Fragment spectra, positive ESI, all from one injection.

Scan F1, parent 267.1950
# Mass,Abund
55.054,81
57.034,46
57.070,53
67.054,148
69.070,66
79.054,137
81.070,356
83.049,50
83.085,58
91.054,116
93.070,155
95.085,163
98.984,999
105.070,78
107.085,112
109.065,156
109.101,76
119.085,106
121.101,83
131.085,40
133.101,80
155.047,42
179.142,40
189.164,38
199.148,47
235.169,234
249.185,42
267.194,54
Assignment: The ion is C16H27O3+. (p = 1.00). tR 180 s.
Peak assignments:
m/z 55.054 C4H7+
m/z 57.034 C3H5O+
m/z 57.070 C4H9+
m/z 67.054 C5H7+
m/z 69.070 C5H9+ (loss of C11H18O3)
m/z 79.054 C6H7+ (loss of C10H20O3)
m/z 81.070 C6H9+ (loss of C10H18O3)
m/z 83.049 C5H7O+ (loss of C11H20O2)
m/z 83.085 C6H11+ (loss of C10H16O3)
m/z 91.054 C7H7+ (loss of C9H20O3)
m/z 93.070 C7H9+ (loss of C9H18O3)
m/z 95.085 C7H11+ (loss of C9H16O3)
m/z 105.070 C8H9+ (loss of C8H18O3)
m/z 107.085 C8H11+ (loss of C8H16O3)
m/z 109.065 C7H9O+ (loss of C9H18O2)
m/z 109.101 C8H13+ (loss of C8H14O3)
m/z 119.085 C9H11+ (loss of C7H16O3)
m/z 121.101 C9H13+ (loss of C7H14O3)
m/z 133.101 C10H13+ (loss of C6H14O3)
m/z 199.148 C15H19+ (loss of CH8O3)
m/z 235.169 C15H23O2+ (loss of CH4O)
m/z 249.185 C16H25O2+ (loss of H2O)
m/z 267.194 C16H27O3+ (precursor)

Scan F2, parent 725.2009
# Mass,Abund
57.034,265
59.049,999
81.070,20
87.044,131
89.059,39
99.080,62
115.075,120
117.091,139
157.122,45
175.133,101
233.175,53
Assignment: Candidate ion formulas, none certain: C43H33O11+ 0.51. Top candidate: [M+H]+ of C43H32O11. Under C43H33O11+: fragments: 117.091 C6H13O2+, 115.075 C6H11O2+, 99.080 C6H11O+, 87.044 C4H7O2+, 59.049 C3H7O+, 57.034 C3H5O+. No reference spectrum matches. tR 252 s.

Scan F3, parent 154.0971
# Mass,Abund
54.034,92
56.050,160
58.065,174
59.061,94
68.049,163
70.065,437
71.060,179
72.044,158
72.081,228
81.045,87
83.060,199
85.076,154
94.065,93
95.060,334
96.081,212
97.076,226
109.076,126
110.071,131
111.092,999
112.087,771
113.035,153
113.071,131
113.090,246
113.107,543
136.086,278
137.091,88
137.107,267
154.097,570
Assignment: Likely formula C7H11N3O ([M+H]+, ion C7H12N3O+). (p = 0.88). tR 256 s.
Peak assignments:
m/z 54.034 C3H4N+ (loss of C4H8N2O)
m/z 56.050 C3H6N+ (loss of C4H6N2O)
m/z 58.065 C3H8N+ (loss of C4H4N2O)
m/z 59.061 C2H7N2+ (loss of C5H5NO)
m/z 68.049 C4H6N+ (loss of C3H6N2O)
m/z 70.065 C4H8N+ (loss of C3H4N2O)
m/z 71.060 C3H7N2+ (loss of C4H5NO)
m/z 72.044 C3H6NO+ (loss of C4H6N2)
m/z 72.081 C4H10N+ (loss of C3H2N2O)
m/z 81.045 C4H5N2+ (loss of C3H7NO)
m/z 83.060 C4H7N2+ (loss of C3H5NO)
m/z 85.076 C4H9N2+ (loss of C3H3NO)
m/z 94.065 C6H8N+ (loss of CH4N2O)
m/z 95.060 C5H7N2+ (loss of C2H5NO)
m/z 96.081 C6H10N+ (loss of CH2N2O)
m/z 97.076 C5H9N2+ (loss of C2H3NO)
m/z 109.076 C6H9N2+ (loss of CH3NO)
m/z 110.071 C5H8N3+ (loss of C2H4O)
m/z 111.092 C6H11N2+ (loss of HNCO)
m/z 112.087 C5H10N3+ (loss of C2H2O)
m/z 113.071 C5H9N2O+ (loss of C2H3N)
m/z 136.086 C7H10N3+ (loss of H2O)
m/z 154.097 C7H12N3O+ (precursor)
Chance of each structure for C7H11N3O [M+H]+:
N-Acetylhistamine, CC(=O)NCCc1c[nH]cn1: 37%
something else: 63%

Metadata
Organism or sample type: Mus musculus
MS platform: Q Exactive
Preparation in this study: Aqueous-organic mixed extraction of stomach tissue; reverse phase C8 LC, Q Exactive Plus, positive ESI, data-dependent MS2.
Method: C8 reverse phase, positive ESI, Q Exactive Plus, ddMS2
Material: stomach tissue
Study: Mice GIMap Stomach Positive
Repository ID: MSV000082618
